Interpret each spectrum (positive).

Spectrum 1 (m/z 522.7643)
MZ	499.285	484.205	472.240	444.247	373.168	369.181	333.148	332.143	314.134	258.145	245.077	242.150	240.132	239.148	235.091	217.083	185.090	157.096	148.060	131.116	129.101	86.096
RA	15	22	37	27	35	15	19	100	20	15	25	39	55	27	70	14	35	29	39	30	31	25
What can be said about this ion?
Fragments with one fitting formula: 86.096 C5H12N+. Often a marker: 86.096 (leucine or isoleucine immonium); isomers are possible. No confident formula. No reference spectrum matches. Retention 2.5 min.

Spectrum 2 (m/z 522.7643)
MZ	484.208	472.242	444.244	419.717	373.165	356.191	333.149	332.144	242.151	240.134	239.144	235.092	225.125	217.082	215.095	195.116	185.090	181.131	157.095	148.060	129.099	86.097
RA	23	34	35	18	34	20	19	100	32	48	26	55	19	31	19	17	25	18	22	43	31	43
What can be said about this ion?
Fragments with one fitting formula: 86.097 C5H12N+. Often a marker: 86.097 (leucine or isoleucine immonium); isomers are possible. No confident formula. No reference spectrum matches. Retention 2.5 min.

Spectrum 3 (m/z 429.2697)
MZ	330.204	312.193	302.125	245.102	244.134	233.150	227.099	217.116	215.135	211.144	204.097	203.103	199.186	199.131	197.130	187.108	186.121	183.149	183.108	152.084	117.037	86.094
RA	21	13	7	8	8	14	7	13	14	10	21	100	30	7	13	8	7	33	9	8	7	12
ion	-	-	-	-	-	-	C10H15N2O4+	C9H17N2O4+	C10H19N2O3+	C11H19N2O2+	C7H14N3O4+	C8H15N2O4+	-	C11H19O3+	C15H17+	C8H15N2O3+	C8H16N3O2+	C10H19N2O+	C4H15N4O4+	-	-	-
Best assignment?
Ion formula probably C20H37N4O6+. This scan alone may not settle the call. Estimated probability 0.82. Retention 2.2 min.

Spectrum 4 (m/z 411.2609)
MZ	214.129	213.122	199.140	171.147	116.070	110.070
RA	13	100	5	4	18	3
ion	-	C10H17N2O3+	-	C9H19N2O+	C5H10NO2+	-
Annotation?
[M+H]+ of C20H34N4O5; probably CC(C)C(N)C(=O)NC(C(=O)N1CCCC1C(=O)N1CCCC1C(=O)O)C(C)C or a near isomer. Likely class: Polypeptides. Estimated probability 0.77. Retention 2.3 min.
Chance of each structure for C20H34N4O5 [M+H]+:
CC(C)C(N)C(=O)NC(C(=O)N1CCCC1C(=O)N1CCCC1C(=O)O)C(C)C, p=0.77
something else, p=0.23

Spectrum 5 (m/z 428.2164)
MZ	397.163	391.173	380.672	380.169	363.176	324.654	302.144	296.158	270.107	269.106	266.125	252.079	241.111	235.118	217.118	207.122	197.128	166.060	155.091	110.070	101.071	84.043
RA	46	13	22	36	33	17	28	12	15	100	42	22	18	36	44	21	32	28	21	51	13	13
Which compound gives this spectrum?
Fragments with one fitting formula: 101.071 C4H9N2O+, 84.043 C4H6NO+. No confident formula. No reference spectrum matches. Retention 2.9 min.

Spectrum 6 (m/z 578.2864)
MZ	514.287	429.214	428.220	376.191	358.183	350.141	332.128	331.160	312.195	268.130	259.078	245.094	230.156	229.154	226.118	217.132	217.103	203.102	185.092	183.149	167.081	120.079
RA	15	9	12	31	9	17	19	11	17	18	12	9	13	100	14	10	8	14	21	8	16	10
ion	-	-	C20H34N3O5S+	-	-	C14H24NO9+	-	-	-	-	-	-	-	C11H21N2O3+	C10H16N3O3+	C13H17N2O+	C14H17S+	C8H15N2O4+	C8H13N2O3+	C10H19N2O+	C8H11N2O2+	C8H10N+
Identity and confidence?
Likely formula C24H43N5O9S ([M+H]+, ion C24H44N5O9S+). Estimated probability 0.83. Retention 2.4 min.

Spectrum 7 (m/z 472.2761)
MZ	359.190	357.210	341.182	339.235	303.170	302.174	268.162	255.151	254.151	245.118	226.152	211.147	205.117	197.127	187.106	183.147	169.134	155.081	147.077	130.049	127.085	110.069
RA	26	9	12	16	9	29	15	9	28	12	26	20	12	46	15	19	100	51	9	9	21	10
ion	C15H27N4O6+	C16H29N4O5+	-	-	-	C18H24NO3+	-	-	-	-	C11H20N3O2+	C16H19+	C8H17N2O4+	C10H17N2O2+	C8H15N2O3+	C10H19N2O+	-	C7H11N2O2+	-	C5H8NO3+	C6H11N2O+	C5H8N3+
What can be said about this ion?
Likely formula C21H37N5O7 ([M+H]+, ion C21H38N5O7+). Likely class: Polypeptides. Estimated probability 0.95. Retention 2.7 min.
Chance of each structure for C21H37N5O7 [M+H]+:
CC(C)CC(N)C(=O)NCC(=O)N1CCCC1C(=O)NC(C(=O)NC(CO)C(=O)O)C(C)C (in silico), p=0.05
CCC(C)C(N)C(=O)NCC(=O)N1CCCC1C(=O)NC(C(=O)NC(CO)C(=O)O)C(C)C (in silico), p=0.05
something else, p=0.90

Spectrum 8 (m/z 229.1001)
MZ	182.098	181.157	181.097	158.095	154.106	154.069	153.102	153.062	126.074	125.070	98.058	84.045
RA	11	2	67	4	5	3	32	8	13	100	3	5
ion	-	-	C9H13N2O2+ (CH4S lost)	-	-	-	C8H13N2O+ (C2H4OS lost)	-	-	C6H9N2O+	-	-
Best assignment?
[M+H]+ of C10H16N2O2S; a weak lead is cyclo(methionylpropyl), CSCCC1NC(=O)C2CCCN2C1=O or something close to it. Estimated probability 0.57. Retention 2.2 min.
Chance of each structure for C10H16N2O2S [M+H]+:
cyclo(methionylpropyl), CSCCC1NC(=O)C2CCCN2C1=O, p=0.57
something else, p=0.43

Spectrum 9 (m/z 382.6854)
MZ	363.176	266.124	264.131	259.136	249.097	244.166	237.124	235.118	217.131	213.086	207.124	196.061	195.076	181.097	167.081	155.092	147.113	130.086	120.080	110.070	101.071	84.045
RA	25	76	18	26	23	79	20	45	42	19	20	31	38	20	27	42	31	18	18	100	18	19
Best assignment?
Fragments with one fitting formula: 120.080 C8H10N+, 101.071 C4H9N2O+, 84.045 C4H6NO+. Often a marker: 120.080 (phenylalanine immonium), 84.045 (glutamate or glutamine fragment); isomers are possible. No confident formula. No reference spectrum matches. Retention 2.6 min.

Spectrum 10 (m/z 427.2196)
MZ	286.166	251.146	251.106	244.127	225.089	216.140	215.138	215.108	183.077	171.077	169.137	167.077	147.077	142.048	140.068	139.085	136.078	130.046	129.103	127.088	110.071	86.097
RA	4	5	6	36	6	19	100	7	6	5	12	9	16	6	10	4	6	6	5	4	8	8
ion	-	-	C17H15O2+	C10H18N3O4+	C15H13O2+	-	C10H19N2O3+	-	-	-	-	-	-	C6H8NO3+	-	C7H11N2O+	-	-	-	-	C5H8N3+	C5H12N+
What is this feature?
Ion formula probably C19H31N4O7+. This scan alone may not settle the call. Estimated probability 0.88. Retention 2.4 min.
Chance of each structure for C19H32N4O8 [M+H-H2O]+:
CC(C)C(NC(=O)C1CCCN1C(=O)C(NC(=O)C(N)CCC(=O)O)C(C)O)C(=O)O (in silico), p=0.13
something else, p=0.87

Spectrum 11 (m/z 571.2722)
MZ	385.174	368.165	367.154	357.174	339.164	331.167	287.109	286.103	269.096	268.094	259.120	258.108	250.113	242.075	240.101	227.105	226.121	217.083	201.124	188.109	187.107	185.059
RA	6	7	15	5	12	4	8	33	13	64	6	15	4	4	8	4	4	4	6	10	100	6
ion	C21H25N2O5+	-	-	-	-	-	-	-	-	C16H14NO3+	C18H15N2+	-	C7H16N5O5+	-	C15H14NO2+	C15H15O2+	-	-	-	-	C8H15N2O3+	C12H9O2+
What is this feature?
Likely formula C24H38N6O10 ([M+H]+, ion C24H39N6O10+). Estimated probability 0.79. Retention 2.0 min.

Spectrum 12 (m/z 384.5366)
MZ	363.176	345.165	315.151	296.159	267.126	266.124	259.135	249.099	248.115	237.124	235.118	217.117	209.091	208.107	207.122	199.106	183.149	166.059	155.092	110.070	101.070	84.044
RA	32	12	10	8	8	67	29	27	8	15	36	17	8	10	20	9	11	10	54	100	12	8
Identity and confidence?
Fragments with one fitting formula: 101.070 C4H9N2O+, 84.044 C4H6NO+. No confident formula. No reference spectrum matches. Retention 2.5 min.

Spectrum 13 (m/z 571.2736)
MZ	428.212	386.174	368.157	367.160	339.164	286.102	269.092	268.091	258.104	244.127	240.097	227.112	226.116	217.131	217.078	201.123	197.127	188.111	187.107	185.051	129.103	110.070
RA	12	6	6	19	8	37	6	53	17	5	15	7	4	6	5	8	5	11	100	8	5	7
ion	-	C13H28N3O10+	C15H22N5O6+	-	-	C11H16N3O6+	-	C11H14N3O5+	-	C10H18N3O4+	C10H14N3O4+	-	C10H16N3O3+	C13H17N2O+	-	C9H17N2O3+	C10H17N2O2+	-	C8H15N2O3+	-	-	C5H8N3+
Best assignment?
Likely formula C24H38N6O10 ([M+H]+, ion C24H39N6O10+). Estimated probability 0.78. Retention 2.1 min.

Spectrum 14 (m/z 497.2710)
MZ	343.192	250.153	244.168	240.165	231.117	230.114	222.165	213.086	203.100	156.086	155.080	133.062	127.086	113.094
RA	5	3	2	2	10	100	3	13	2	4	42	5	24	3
ion	-	-	-	-	-	-	-	-	-	-	C7H11N2O2+	-	C6H11N2O+	-
Best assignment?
[M+H]+ of C22H36N6O7; a weak lead is CCC(C)C(NC(=O)C1CCCN1C(=O)CN)C(=O)N1CCCC1C(=O)NC(CC(N)=O)C(=O)O or something close to it. Likely class: Polypeptides. Estimated probability 0.52. Retention 2.3 min.
Chance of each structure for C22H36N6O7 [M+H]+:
CCC(C)C(NC(=O)C1CCCN1C(=O)CN)C(=O)N1CCCC1C(=O)NC(CC(N)=O)C(=O)O, p=0.30
CC(C)CC(NC(=O)C1CCCN1C(=O)CN)C(=O)N1CCCC1C(=O)NC(CC(N)=O)C(=O)O (in silico), p=0.10
something else, p=0.60

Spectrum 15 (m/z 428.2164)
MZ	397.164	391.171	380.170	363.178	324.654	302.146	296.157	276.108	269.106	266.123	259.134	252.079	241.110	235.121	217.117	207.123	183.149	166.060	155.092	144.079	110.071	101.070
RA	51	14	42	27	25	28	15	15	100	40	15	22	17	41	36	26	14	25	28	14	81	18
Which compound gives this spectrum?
Fragments with one fitting formula: 144.079 C10H10N+, 101.070 C4H9N2O+. No confident formula. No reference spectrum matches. Retention 2.9 min.

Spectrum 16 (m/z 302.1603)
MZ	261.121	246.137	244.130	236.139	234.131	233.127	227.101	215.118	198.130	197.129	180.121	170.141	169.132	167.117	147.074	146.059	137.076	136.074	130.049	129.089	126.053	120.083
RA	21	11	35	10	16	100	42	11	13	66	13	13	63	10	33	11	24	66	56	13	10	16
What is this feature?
Fragments with one fitting formula: 130.049 C5H8NO3+. No confident formula. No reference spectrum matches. Retention 2.8 min.

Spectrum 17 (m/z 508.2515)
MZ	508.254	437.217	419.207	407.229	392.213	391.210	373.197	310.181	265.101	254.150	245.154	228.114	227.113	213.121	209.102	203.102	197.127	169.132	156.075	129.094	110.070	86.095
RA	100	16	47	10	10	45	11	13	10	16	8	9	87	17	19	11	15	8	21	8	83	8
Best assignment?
Fragments with one fitting formula: 86.095 C5H12N+. No confident formula. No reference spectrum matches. Retention 2.2 min.

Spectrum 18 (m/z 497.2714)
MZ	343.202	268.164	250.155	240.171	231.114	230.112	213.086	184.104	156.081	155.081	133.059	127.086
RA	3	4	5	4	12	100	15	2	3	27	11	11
ion	-	-	-	-	-	C9H16N3O4+	-	-	-	C7H11N2O2+	C4H9N2O3+	C6H11N2O+
What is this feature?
[M+H]+ of C22H36N6O7; a weak lead is CCC(C)C(NC(=O)C1CCCN1C(=O)CN)C(=O)N1CCCC1C(=O)NC(CC(N)=O)C(=O)O or something close to it. Estimated probability 0.52. Retention 2.3 min.
Chance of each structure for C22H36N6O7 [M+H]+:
CCC(C)C(NC(=O)C1CCCN1C(=O)CN)C(=O)N1CCCC1C(=O)NC(CC(N)=O)C(=O)O, p=0.30
CC(C)CC(NC(=O)C1CCCN1C(=O)CN)C(=O)N1CCCC1C(=O)NC(CC(N)=O)C(=O)O (in silico), p=0.10
something else, p=0.60

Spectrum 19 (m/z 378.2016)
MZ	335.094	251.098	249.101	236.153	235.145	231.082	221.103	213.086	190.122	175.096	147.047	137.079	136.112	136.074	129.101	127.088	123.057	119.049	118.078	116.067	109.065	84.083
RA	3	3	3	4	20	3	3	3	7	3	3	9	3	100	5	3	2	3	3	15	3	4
ion	-	-	-	-	C18H19+	-	-	-	C12H16NO+	-	-	-	-	C8H10NO+	C6H13N2O+	-	-	-	-	-	-	-
What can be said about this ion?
[M+H]+ of C19H27N3O5; probably Tyr-Val-Pro, CC(C)C(NC(=O)C(N)Cc1ccc(O)cc1)C(=O)N1CCCC1C(=O)O or a near isomer. Likely class: Carboxylic acids and derivatives. Estimated probability 0.76. Retention 2.0 min.
Chance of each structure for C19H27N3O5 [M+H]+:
Tyr-Val-Pro, CC(C)C(NC(=O)C(N)Cc1ccc(O)cc1)C(=O)N1CCCC1C(=O)O, p=0.76
something else, p=0.24

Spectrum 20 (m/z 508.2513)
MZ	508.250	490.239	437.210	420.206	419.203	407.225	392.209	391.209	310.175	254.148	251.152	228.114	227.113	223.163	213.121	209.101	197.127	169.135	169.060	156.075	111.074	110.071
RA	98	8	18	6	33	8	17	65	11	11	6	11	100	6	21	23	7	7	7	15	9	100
ion	C22H34N7O7+ (precursor)	C22H32N7O6+ (H2O lost)	C19H29N6O6+ (C3H5NO lost)	-	C19H27N6O5+ (C3H7NO2 lost)	-	C15H30N5O7+	-	-	C12H20N3O3+	C17H19N2+	-	-	C9H23N2O4+	C10H17N2O3+	-	C10H17N2O2+	-	C7H9N2O3+	C6H10N3O2+	-	C5H8N3+
Which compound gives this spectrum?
Likely formula C22H33N7O7 ([M+H]+, ion C22H34N7O7+). This scan alone may not settle the call. Estimated probability 0.85. Retention 2.2 min.
Chance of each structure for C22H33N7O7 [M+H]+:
CCC(C)C(NC(=O)CNC(=O)C1CCC(=O)N1)C(=O)NC(Cc1cnc[nH]1)C(=O)NC(C)C(=O)O (in silico), p=0.17
something else, p=0.83

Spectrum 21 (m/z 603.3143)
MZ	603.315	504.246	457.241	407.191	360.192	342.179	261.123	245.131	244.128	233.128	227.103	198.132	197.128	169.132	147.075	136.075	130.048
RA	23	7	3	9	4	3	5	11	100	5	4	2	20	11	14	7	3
ion	C29H43N6O8+ (precursor)	-	-	-	-	-	-	-	C10H18N3O4+	C13H17N2O2+	-	-	C10H17N2O2+	C9H17N2O+	C5H11N2O3+	C8H10NO+	-
What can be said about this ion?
[M+H]+ of C29H42N6O8; probably CC(C)C(N)C(=O)N1CCCC1C(=O)NC(Cc1ccc(O)cc1)C(=O)N1CCCC1C(=O)NC(CCC(N)=O)C(=O)O or a near isomer. Likely class: Polypeptides. Estimated probability 0.80. Retention 2.8 min.
Chance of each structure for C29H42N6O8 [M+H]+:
CC(C)C(N)C(=O)N1CCCC1C(=O)NC(Cc1ccc(O)cc1)C(=O)N1CCCC1C(=O)NC(CCC(N)=O)C(=O)O, p=0.80
something else, p=0.20

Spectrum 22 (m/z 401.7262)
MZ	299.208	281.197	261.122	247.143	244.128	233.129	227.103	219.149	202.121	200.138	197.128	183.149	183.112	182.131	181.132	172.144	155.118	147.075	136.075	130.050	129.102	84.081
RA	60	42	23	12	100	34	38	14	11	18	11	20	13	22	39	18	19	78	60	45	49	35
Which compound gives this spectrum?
Fragments with one fitting formula: 155.118 C8H15N2O+, 129.102 C6H13N2O+, 84.081 C5H10N+. Often a marker: 84.081 (lysine or pipecolate immonium); isomers are possible. No confident formula. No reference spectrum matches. Retention 2.6 min.

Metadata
Source: Staphylococcus aureus
MS platform: impact
This injection: method: positive polarity, MS2; strain: LAC; time: 3.0 h; medium: RPMI + 10% LB
Study: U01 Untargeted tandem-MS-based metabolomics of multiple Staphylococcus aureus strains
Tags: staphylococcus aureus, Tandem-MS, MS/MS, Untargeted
